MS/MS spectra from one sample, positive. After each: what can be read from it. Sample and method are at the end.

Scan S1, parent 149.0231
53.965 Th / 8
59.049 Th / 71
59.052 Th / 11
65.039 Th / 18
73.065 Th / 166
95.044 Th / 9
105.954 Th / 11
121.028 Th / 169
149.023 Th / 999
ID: No confident formula. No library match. Observed at 11.3 min.

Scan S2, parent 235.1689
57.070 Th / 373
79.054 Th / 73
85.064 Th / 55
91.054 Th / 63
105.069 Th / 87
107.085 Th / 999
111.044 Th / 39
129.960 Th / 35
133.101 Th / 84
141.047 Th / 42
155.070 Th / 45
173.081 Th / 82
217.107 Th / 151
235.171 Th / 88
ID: Low-mass fragments fit 133.101 C10H13+, 107.085 C8H11+, 105.069 C8H9+, 91.054 C7H7+, 79.054 C6H7+, 57.070 C4H9+. No confident formula. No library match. Observed at 11.4 min.

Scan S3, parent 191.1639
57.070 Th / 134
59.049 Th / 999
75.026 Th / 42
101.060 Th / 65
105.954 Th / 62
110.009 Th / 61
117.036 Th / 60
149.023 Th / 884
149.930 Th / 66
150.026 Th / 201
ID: Low-mass fragments fit 59.049 C3H7O+, 57.070 C4H9+. No confident formula. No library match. Observed at 11.4 min.

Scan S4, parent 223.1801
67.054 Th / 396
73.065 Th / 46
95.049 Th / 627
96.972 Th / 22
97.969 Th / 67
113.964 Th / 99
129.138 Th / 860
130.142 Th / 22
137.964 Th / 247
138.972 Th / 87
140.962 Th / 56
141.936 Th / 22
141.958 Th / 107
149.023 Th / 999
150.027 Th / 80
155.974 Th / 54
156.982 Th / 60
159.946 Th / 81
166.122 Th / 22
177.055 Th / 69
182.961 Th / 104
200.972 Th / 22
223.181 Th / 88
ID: Low-mass fragments fit 129.138 C7H17N2+, 67.054 C5H7+. No confident formula. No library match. Observed at 11.4 min.

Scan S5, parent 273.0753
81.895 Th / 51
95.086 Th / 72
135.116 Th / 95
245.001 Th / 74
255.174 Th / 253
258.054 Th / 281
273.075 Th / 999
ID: Low-mass fragments fit 95.086 C7H11+. No confident formula. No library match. Observed at 11.3 min.

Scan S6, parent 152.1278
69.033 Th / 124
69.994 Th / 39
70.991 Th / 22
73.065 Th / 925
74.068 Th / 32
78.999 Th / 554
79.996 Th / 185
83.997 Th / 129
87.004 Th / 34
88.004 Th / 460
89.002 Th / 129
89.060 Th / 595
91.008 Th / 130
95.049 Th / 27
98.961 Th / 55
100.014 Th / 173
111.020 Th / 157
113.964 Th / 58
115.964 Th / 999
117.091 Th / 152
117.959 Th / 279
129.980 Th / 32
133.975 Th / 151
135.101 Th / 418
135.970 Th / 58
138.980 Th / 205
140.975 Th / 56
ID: Low-mass fragments fit 135.101 C6H15O3+. No confident formula. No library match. Observed at 11.3 min.

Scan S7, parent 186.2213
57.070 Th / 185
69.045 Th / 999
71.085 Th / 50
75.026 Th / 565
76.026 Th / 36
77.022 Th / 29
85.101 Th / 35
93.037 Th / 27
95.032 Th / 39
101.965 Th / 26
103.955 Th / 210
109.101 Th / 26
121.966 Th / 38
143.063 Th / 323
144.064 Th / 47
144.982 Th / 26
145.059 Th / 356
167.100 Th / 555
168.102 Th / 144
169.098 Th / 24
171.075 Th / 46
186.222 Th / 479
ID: Low-mass fragments fit 71.085 C5H11+, 57.070 C4H9+. No confident formula. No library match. Observed at 11.4 min.

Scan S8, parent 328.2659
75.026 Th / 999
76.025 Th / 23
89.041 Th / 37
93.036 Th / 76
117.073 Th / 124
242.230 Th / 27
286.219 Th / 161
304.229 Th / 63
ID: No confident formula. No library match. Observed at 11.4 min.

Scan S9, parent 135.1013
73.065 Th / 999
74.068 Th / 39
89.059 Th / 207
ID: Low-mass fragments fit 89.059 C4H9O2+. Possible markers: 89.059 (polyethylene glycol unit). No confident formula. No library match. Observed at 11.4 min.

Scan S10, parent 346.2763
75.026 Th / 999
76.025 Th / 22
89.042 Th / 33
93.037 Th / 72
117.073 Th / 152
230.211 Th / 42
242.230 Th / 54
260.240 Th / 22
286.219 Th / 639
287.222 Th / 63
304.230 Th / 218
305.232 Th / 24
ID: No confident formula. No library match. Observed at 11.3 min.

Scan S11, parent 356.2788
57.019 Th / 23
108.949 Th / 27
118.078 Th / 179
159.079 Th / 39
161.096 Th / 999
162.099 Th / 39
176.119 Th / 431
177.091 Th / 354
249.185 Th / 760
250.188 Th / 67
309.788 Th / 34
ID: No confident formula. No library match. Observed at 11.4 min.

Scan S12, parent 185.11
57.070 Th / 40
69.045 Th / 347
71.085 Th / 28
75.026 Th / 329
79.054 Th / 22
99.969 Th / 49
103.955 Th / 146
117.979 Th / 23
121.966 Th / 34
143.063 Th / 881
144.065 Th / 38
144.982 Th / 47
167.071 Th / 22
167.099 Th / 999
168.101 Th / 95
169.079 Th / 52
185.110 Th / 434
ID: Low-mass fragments fit 69.045 C3H5N2+. No confident formula. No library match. Observed at 11.4 min.

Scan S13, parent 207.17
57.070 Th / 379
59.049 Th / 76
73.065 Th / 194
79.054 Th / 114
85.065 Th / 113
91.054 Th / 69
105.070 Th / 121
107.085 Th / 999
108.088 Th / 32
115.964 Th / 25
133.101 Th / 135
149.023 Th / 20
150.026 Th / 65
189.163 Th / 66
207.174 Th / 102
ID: Low-mass fragments fit 59.049 C3H7O+, 57.070 C4H9+. No confident formula. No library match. Observed at 11.3 min.

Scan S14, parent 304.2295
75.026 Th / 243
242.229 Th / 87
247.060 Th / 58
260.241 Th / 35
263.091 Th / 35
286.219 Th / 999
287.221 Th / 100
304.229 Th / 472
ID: No confident formula. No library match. Observed at 11.3 min.

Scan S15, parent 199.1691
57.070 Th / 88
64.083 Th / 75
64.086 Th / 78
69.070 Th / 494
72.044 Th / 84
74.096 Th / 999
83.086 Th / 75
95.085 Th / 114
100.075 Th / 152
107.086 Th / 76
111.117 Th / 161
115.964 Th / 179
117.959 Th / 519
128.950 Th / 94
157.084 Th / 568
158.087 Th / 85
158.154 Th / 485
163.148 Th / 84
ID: Low-mass fragments fit 111.117 C8H15+, 95.085 C7H11+, 83.086 C6H11+, 69.070 C5H9+, 57.070 C4H9+. No confident formula. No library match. Observed at 11.3 min.

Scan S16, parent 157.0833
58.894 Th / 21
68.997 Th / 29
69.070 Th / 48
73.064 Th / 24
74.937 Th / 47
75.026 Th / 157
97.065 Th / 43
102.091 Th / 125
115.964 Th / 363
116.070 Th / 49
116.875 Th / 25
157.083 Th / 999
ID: Low-mass fragments fit 116.070 C5H10NO2+. No confident formula. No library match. Observed at 11.4 min.

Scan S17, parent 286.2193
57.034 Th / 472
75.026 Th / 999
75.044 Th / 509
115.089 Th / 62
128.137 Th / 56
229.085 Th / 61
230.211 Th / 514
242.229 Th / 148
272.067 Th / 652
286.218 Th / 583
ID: Low-mass fragments fit 75.044 C3H7O2+, 57.034 C3H5O+. No confident formula. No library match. Observed at 11.3 min.

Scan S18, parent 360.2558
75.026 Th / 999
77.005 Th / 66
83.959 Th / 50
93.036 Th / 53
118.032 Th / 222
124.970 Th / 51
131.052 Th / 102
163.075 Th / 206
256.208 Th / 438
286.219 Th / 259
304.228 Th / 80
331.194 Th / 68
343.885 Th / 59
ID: No confident formula. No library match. Observed at 11.4 min.

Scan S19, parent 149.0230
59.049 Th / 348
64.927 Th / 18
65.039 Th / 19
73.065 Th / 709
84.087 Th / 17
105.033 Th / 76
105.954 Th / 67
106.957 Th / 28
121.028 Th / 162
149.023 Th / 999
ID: No confident formula. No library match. Observed at 11.5 min.

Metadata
The study covers: Bacteria, Fungi
Mass spectrometer: Q Exactive Plus
Study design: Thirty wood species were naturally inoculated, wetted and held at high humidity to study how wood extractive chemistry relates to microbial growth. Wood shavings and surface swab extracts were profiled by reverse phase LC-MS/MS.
Extract: ethanol swab extract
Method: reverse phase LC-MS/MS, Q Exactive Plus
Material: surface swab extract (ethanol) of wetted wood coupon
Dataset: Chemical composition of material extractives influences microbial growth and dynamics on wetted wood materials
Keywords: metabolomics, built environment, wood
